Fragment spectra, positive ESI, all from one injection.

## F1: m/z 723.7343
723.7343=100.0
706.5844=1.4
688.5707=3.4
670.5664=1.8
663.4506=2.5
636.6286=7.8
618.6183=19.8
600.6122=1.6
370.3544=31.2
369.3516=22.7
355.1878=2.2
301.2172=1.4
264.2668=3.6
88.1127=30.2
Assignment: Small ions: 88.1127 C5H14N+. Formula candidates: C46H95N2O3+ (score 0.31, explains 55%). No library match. Retention time: 8.7 min.

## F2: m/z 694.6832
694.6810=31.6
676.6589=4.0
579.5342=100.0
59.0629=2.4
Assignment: Likely inorganic or metal-containing ion. Confidence 0.80. Retention time: 8.7 min.

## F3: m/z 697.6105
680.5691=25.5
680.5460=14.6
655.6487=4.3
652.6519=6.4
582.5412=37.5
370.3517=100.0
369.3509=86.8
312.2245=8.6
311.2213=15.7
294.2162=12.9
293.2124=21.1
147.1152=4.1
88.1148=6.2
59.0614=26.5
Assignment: Likely inorganic or metal-containing ion. This scan alone may not settle the call. Confidence 0.78. Retention time: 8.7 min.

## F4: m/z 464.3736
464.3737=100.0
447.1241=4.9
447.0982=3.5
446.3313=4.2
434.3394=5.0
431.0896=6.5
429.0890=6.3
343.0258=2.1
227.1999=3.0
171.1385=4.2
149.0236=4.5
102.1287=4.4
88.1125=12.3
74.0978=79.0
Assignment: Small ions: 102.1287 C6H16N+, 88.1125 C5H14N+. No formula scored well. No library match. Retention time: 8.9 min.

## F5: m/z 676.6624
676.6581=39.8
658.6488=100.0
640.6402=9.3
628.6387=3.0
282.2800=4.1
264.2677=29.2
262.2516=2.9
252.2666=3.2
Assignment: A weak lead: Cer 44:2;O2, C44H85NO3, [M+H]+. Confidence 0.58. Retention time: 8.9 min.
Fragment ions: m/z 676.6581 precursor; m/z 658.6488 C44H84NO2+ loss of H2O; m/z 640.6402 C44H82NO+ loss of 2 H2O; m/z 282.2800 C18H36NO+; m/z 264.2677 C18H34N+

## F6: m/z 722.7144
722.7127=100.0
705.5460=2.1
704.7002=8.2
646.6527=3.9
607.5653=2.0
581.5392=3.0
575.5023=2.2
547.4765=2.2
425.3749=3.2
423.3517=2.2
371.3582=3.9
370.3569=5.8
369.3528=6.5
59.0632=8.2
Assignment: Neutral losses: H2O to 704.7002. No formula scored well. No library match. Retention time: 9.0 min.

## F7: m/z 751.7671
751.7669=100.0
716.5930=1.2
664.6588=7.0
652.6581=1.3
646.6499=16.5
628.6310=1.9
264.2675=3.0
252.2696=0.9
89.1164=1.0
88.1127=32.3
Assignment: Small ions: 88.1127 C5H14N+. Formula candidates: C48H99N2O3+ (score 0.21, explains 62%). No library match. Retention time: 9.1 min.

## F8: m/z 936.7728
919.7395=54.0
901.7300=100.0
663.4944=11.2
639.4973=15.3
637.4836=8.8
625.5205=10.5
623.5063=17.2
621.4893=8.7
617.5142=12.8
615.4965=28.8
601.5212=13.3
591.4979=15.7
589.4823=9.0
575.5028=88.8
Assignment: Best ion formula, uncertain: C59H102NO7+. Retention time: 9.1 min.
Fragment ions: m/z 919.7395 C59H99O7+ loss of NH3; m/z 901.7300 C59H97O6+ loss of H2O + NH3; m/z 663.4944 C43H67O5+; m/z 639.4973 C41H67O5+; m/z 637.4836 C41H65O5+; m/z 625.5205 C41H69O4+; m/z 623.5063 C41H67O4+; m/z 621.4893 C41H65O4+; m/z 617.5142 C39H69O5+; m/z 615.4965 C39H67O5+; m/z 601.5212 C39H69O4+; m/z 591.4979 C37H67O5+; m/z 589.4823 C37H65O5+; m/z 575.5028 C37H67O4+

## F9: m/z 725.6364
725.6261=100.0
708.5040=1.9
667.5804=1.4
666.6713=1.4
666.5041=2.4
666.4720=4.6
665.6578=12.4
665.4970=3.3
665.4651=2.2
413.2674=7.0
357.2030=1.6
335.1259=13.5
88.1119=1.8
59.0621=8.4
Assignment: Best ion formula, uncertain: C43H85N2O6+. Another ion of the same compound would help confirm this. Retention time: 9.1 min.

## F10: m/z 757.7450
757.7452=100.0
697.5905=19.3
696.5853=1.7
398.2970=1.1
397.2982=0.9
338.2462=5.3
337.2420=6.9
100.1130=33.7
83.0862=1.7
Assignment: Small ions: 100.1130 C6H14N+, 83.0862 C6H11+. No formula scored well. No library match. Retention time: 9.2 min.

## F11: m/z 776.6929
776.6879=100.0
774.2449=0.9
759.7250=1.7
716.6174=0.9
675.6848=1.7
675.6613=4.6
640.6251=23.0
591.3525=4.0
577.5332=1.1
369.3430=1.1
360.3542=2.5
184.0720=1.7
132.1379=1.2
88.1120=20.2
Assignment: Small ions: 132.1379 C7H18NO+, 88.1120 C5H14N+. No formula scored well. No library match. Retention time: 9.2 min.

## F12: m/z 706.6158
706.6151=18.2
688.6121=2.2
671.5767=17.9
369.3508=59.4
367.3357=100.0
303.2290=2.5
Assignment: Probably CE 20:4;O, C47H76O3, as [M+NH4]+. Confidence 0.74. Retention time: 9.2 min.
Fragment ions: m/z 706.6151 precursor; m/z 671.5767 C47H75O2+ loss of H2O + NH3; m/z 369.3508 C27H45+; m/z 367.3357 C27H43+

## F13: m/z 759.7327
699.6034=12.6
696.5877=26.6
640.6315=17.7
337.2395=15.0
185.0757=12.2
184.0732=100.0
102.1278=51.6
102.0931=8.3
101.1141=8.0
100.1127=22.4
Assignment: Small ions: 102.1278 C6H16N+, 100.1127 C6H14N+. No formula scored well. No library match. Retention time: 9.3 min.

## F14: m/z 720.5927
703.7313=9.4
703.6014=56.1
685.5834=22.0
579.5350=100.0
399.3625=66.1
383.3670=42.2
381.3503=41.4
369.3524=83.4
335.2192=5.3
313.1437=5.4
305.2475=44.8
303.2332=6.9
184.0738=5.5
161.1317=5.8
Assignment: Best ion formula, uncertain: C47H78NO4+. Likely class: Steroids and steroid derivatives. This scan alone may not settle the call. Confidence 0.88. Retention time: 9.3 min.
Fragment ions: m/z 685.5834 C47H75NO2+•; m/z 579.5350 C37H71O4+ loss of C10H7N; m/z 399.3625 C28H47O+; m/z 383.3670 C28H47+; m/z 381.3503 C28H45+; m/z 369.3524 C27H45+; m/z 313.1437 C19H21O4+; m/z 305.2475 C20H33O2+; m/z 303.2332 C20H31O2+; m/z 161.1317 C12H17+

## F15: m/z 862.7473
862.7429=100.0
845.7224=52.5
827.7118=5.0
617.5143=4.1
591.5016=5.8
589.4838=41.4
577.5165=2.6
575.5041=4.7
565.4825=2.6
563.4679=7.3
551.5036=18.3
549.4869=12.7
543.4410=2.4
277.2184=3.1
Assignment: C53H100NO7+; most likely C53H96O7 as [M+NH4]+. No structure assigned. Likely class: Glycerolipids. Confidence 0.96. Retention time: 9.4 min.
Fragment ions: m/z 862.7429 precursor; m/z 845.7224 C53H97O7+ loss of NH3; m/z 827.7118 C53H95O6+ loss of H2O + NH3; m/z 617.5143 C39H69O5+; m/z 591.5016 C37H67O5+; m/z 589.4838 C37H65O5+; m/z 577.5165 C37H69O4+; m/z 575.5041 C37H67O4+; m/z 565.4825 C35H65O5+; m/z 563.4679 C35H63O5+; m/z 551.5036 C35H67O4+; m/z 549.4869 C35H65O4+

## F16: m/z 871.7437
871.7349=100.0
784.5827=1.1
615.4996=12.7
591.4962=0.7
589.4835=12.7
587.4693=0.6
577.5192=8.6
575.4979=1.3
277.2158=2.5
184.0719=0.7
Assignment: Best ion formula, uncertain: C55H99O7+. Retention time: 9.4 min.
Fragment ions: m/z 871.7349 precursor; m/z 615.4996 C39H67O5+; m/z 591.4962 C37H67O5+; m/z 589.4835 C37H65O5+; m/z 587.4693 C37H63O5+; m/z 577.5192 C37H69O4+; m/z 277.2158 C18H29O2+

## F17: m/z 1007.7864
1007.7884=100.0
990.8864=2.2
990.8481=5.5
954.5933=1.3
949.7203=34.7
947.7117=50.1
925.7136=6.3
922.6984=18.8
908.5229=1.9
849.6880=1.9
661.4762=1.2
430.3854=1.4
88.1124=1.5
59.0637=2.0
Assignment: Best ion formula, uncertain: C65H103N2O6+. Another ion of the same compound would help confirm this. Confidence 0.87. Retention time: 9.7 min.
Fragment ions: m/z 1007.7884 precursor; m/z 949.7203 C62H95NO6+•; m/z 947.7117 C63H95O6+ loss of C2H8N2; m/z 922.6984 C60H92NO6+ loss of C5H11N

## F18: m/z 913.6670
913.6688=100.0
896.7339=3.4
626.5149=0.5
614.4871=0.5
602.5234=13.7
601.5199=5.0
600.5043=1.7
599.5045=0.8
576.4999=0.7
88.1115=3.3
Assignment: Best ion formula, uncertain: C57H94KO6+. Retention time: 9.8 min.
Fragment ions: m/z 913.6688 precursor; m/z 602.5234 C39H70O4+•; m/z 601.5199 C39H69O4+; m/z 600.5043 C41H69K+•; m/z 599.5045 C39H67O4+

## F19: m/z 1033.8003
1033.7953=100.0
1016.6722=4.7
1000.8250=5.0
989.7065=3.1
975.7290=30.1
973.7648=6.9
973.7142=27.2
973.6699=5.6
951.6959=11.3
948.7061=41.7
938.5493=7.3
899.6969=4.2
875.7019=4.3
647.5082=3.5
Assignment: Best ion formula, uncertain: C67H105N2O6+. Another ion of the same compound would help confirm this. Confidence 0.87. Retention time: 9.8 min.
Fragment ions: m/z 1033.7953 precursor; m/z 975.7290 C64H97NO6+•; m/z 973.7648 C66H101O5+ loss of CH4N2O; m/z 973.7142 C64H95NO6+•; m/z 948.7061 C62H94NO6+ loss of C5H11N

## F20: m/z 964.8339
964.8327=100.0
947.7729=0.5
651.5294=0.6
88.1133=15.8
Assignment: Best ion formula, uncertain: C62H110NO6+. This scan alone may not settle the call. Retention time: 9.9 min.

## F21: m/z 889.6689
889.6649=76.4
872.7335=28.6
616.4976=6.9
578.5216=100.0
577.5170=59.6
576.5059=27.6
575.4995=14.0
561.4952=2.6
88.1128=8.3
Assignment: Best ion formula, uncertain: C55H94KO6+. Retention time: 9.9 min.
Fragment ions: m/z 889.6649 precursor; m/z 578.5216 C39H71K+•; m/z 577.5170 C37H69O4+; m/z 576.5059 C39H69K+•; m/z 575.4995 C39H68K+

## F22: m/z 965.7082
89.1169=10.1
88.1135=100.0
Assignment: Best ion formula, uncertain: C61H98KO6+. Another ion of the same compound would help confirm this. Retention time: 10.0 min.

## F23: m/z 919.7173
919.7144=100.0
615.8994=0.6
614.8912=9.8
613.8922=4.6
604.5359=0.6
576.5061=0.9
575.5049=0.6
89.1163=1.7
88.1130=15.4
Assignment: Best ion formula, uncertain: C57H100KO6+. Another ion of the same compound would help confirm this. Retention time: 10.3 min.

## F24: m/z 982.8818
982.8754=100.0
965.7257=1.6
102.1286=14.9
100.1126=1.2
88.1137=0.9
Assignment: Best ion formula, uncertain: C63H116NO6+. Confidence 0.82. Retention time: 10.3 min.

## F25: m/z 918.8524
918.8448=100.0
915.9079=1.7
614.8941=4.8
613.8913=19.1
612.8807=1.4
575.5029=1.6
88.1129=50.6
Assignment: Best ion formula, uncertain: C58H112NO6+. Confidence 0.64. Retention time: 10.3 min.

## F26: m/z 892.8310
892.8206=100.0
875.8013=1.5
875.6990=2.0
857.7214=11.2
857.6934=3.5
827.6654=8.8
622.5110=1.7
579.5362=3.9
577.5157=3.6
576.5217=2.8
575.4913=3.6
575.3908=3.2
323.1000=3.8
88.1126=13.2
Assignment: Best ion formula, uncertain: C56H110NO6+. This scan alone may not settle the call. Retention time: 10.4 min.

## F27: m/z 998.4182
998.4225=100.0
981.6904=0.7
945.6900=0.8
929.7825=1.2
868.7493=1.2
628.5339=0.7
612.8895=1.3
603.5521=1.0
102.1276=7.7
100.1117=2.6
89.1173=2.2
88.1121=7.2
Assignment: Small ions: 102.1276 C6H16N+, 100.1117 C6H14N+, 88.1121 C5H14N+. No formula scored well. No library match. Retention time: 10.5 min.

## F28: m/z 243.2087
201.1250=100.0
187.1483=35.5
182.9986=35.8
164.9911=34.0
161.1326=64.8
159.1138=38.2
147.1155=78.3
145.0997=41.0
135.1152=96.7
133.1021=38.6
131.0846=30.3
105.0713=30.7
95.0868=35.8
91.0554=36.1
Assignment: No formula scored well. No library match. Retention time: 10.6 min.

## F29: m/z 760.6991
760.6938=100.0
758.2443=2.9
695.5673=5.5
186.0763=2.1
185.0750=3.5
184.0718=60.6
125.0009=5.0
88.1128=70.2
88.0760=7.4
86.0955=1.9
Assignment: Small ions: 88.1128 C5H14N+, 88.0760 C4H10NO+. No formula scored well. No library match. Retention time: 10.6 min.

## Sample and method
Organism or sample type: Rattus norvegicus
This injection: strain: high responder to training (HRT); material: plasma; time: 106 week of age; sex: Female; method: RP LC-QTOF; treatment: untrained control
Project: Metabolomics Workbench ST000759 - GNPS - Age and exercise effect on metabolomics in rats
